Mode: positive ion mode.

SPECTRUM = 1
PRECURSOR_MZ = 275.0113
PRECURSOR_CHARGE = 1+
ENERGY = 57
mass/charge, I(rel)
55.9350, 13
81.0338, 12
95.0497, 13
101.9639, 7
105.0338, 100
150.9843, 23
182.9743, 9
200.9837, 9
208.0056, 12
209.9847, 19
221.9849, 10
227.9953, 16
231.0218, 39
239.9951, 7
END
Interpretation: Mass differences fit CO2 to 231.0218. Formula: undetermined. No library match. It comes off at 0.8 min.

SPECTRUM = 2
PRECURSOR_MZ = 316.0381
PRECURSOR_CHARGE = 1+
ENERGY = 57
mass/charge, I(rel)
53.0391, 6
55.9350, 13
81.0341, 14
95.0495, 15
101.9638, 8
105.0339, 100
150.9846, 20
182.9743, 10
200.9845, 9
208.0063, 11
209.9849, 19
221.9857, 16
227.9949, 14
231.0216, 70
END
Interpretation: Low-mass fragments fit 95.0495 C6H7O+, 81.0341 C5H5O+, 53.0391 C4H5+. Tentative formulas, best first: C11H8F2N3O6+ 0.17. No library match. It comes off at 0.8 min.

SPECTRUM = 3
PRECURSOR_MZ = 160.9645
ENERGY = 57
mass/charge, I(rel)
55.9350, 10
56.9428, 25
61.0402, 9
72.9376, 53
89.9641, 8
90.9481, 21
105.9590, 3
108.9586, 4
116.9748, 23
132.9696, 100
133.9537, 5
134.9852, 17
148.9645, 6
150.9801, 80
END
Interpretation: Likely inorganic or metal-containing ion. Confidence 0.80. It comes off at 0.9 min.

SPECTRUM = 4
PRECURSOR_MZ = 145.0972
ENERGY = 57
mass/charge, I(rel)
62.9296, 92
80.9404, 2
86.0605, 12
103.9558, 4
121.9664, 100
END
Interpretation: Best ion formula, uncertain: C6H13N2O2+. Much of the strong signal is not assigned to this ion. The spectrum may be mixed. It comes off at 0.9 min.

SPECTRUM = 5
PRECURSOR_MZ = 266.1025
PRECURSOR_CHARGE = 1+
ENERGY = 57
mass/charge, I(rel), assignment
89.0389, 3, 
91.0547, 14, C7H7+
95.0495, 3, 
103.0545, 3, 
105.0338, 5, C7H5O+
117.0340, 2, 
119.0494, 6, C8H7O+
132.0569, 5, 
133.0285, 4, C8H5O2+
147.0440, 3, 
148.0520, 6, 
163.0754, 18, C10H11O2+
191.0704, 100, C11H11O3+ loss of C2H5NO2
266.1028, 6, C13H16NO5+ (precursor)
END
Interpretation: Best ion formula, uncertain: C13H16NO5+. This spectrum alone may not be enough to confirm it. Confidence 0.60. It comes off at 0.8 min.

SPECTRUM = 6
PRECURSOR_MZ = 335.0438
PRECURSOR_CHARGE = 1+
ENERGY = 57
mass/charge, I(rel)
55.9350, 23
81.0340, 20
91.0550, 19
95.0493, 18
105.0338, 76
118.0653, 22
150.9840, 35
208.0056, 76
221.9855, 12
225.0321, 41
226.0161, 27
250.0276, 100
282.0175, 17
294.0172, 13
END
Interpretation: Low-mass fragments fit 118.0653 C8H8N+, 95.0493 C6H7O+, 81.0340 C5H5O+. Formula: undetermined. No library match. It comes off at 0.9 min.

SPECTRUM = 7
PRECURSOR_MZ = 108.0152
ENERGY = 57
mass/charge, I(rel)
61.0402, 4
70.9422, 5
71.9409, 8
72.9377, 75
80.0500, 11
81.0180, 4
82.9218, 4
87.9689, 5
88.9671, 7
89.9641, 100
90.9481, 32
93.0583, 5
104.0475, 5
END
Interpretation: Likely inorganic or metal-containing ion. Confidence 0.65. It comes off at 0.9 min.

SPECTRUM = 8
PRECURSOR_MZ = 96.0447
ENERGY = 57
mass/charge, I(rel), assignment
50.0157, 1, 
51.0236, 1, 
52.0313, 2, 
79.0421, 65, C5H5N+•
96.0447, 100, C5H6NO+ (precursor)
END
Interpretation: Likely formula C5H5NO ([M+H]+, ion C5H6NO+). Confidence 0.84. It comes off at 0.9 min.
Structure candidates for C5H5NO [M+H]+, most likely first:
Pyridine-N-oxide, [O-][n+]1ccccc1 (0.44)
N-cyclopent-2-yn-1-ylidenehydroxylamine, ON=C1C#CCC1 (0.10)
none of these (0.46)

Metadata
Instrument: Thermo Q Exactive HF hybrid Orbitrap
Preparation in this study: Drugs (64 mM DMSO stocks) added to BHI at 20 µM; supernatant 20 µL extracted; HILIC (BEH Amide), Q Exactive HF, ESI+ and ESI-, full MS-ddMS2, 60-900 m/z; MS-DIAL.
Medium: Brain Heart Infusion
Material: bacterial growth medium
Run type: medium control
Run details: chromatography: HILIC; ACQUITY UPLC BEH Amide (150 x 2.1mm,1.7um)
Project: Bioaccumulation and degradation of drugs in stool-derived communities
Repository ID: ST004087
